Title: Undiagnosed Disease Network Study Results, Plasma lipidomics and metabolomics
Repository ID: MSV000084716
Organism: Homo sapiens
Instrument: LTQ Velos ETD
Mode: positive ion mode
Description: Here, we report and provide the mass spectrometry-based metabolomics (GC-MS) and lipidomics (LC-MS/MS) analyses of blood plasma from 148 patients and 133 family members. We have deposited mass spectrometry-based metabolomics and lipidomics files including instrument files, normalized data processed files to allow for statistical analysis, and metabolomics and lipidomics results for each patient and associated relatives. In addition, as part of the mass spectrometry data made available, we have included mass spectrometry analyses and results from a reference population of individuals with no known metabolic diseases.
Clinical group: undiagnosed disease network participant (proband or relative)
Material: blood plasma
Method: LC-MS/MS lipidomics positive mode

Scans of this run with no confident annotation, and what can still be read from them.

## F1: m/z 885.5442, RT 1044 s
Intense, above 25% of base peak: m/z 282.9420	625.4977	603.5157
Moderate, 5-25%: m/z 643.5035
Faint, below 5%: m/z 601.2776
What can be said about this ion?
Tentative composition C45H83NaO13P+. This ion alone may not settle the call.

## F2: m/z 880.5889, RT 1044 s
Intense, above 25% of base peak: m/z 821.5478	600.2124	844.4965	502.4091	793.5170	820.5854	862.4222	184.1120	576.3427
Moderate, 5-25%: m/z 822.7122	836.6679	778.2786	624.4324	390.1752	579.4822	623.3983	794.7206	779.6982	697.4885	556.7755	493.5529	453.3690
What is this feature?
Tentative composition C45H87NO13P+. A better scan would help confirm this.

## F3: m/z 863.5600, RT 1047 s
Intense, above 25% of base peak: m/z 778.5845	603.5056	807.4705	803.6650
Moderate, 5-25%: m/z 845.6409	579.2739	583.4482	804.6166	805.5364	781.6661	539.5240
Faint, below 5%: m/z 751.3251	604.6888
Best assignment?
Tentative composition C45H84O13P+. A better scan would help confirm this.
